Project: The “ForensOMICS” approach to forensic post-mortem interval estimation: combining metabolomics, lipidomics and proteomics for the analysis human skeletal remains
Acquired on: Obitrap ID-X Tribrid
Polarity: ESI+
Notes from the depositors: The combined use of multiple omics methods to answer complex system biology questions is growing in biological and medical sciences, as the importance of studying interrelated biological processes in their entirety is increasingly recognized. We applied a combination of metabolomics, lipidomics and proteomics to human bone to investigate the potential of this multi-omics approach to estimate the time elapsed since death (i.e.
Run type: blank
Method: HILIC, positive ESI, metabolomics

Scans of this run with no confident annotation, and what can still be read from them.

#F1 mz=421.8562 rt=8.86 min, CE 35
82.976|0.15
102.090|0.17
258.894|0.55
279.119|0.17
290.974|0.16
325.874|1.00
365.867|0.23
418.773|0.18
Likely inorganic or metal-containing ion.

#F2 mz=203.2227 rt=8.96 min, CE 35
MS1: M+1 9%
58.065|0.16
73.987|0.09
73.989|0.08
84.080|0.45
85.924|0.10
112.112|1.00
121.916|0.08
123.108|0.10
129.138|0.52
Candidate ion formulas, none certain: C10H27N4+, score 0.09. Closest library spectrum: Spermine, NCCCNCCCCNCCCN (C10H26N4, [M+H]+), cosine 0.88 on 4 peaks; too weak to name it.

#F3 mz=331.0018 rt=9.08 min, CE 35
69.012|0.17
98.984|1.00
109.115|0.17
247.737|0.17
Likely inorganic or metal-containing ion.

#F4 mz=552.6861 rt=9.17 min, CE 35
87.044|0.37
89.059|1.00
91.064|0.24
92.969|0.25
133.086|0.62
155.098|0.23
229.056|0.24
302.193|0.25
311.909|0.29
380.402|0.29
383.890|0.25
Not annotated. The spectrum may be mixed.

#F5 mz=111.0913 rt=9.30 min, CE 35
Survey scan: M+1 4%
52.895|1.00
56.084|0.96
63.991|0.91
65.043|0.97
Tentative composition C6H11N2+. Possibly formed in the source. Some main peaks are unassigned, so the spectrum may be mixed.

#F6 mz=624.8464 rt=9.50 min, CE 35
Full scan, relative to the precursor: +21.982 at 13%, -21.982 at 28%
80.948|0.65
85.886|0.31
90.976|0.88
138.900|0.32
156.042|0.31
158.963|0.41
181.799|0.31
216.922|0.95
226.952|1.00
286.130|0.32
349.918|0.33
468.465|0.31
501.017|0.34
Likely inorganic or metal-containing ion.

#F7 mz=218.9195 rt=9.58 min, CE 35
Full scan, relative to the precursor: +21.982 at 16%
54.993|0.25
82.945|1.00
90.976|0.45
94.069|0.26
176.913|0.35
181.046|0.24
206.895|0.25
Likely inorganic or metal-containing ion.

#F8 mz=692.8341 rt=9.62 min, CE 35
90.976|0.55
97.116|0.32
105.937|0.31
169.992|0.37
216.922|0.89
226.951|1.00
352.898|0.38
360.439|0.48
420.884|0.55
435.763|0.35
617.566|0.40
Likely inorganic or metal-containing ion.

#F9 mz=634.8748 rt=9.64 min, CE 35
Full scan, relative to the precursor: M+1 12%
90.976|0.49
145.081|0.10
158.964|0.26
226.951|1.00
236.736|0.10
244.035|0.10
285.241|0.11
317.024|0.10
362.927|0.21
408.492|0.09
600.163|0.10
Likely inorganic or metal-containing ion.

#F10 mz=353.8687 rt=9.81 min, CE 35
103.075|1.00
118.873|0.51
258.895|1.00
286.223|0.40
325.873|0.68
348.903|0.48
Likely inorganic or metal-containing ion. The spectrum may be mixed.

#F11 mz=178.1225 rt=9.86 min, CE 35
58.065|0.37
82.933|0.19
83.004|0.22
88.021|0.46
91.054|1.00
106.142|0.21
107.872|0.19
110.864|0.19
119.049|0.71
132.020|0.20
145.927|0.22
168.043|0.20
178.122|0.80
Likely formula C11H15NO ([M+H]+, ion C11H16NO+).

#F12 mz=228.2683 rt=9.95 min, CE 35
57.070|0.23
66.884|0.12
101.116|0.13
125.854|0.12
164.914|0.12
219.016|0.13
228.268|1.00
Tentative composition C15H34N+. The spectrum may be mixed.

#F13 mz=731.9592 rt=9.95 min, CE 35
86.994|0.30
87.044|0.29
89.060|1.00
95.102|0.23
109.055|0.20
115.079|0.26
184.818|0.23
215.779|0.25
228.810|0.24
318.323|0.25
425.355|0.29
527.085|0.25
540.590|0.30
No confident match or formula. The spectrum may be mixed.

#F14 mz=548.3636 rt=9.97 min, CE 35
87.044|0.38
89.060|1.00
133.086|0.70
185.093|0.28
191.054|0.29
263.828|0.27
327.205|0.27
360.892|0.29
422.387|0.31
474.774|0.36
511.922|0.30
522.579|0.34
Tentative composition C24H54NO12+. This spectrum alone may not be enough to confirm it. The spectrum may be mixed.

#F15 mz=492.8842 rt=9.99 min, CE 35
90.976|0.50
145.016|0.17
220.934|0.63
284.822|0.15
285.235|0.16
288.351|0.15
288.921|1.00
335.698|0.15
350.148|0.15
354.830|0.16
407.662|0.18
Likely inorganic or metal-containing ion.

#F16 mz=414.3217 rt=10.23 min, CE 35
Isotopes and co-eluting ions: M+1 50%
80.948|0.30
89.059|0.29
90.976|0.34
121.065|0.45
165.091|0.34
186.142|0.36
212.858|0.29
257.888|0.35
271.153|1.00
Tentative composition C23H44NO5+.
Peak formulas, by exact mass: 121.065 = C8H9O+; 165.091 = C10H13O2+; 271.153 = C14H23O5+ (C9H21N lost)

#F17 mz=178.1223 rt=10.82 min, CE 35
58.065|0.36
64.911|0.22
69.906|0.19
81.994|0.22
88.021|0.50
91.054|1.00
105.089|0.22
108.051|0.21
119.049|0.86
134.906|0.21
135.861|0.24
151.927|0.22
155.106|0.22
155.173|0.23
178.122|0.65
Tentative composition C11H16NO+.

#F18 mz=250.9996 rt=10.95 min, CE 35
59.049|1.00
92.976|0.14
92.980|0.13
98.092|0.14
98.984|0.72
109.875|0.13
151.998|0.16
Candidate ion formulas, none certain: C7H8KN4O2S+, score 0.08. The spectrum may be mixed.

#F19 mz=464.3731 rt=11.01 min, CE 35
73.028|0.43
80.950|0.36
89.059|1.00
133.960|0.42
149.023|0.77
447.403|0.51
Tentative composition C28H50NO4+. The spectrum may be mixed.
Peak formulas, by exact mass: 73.028 = C3H5O2+; 149.023 = C8H5O3+
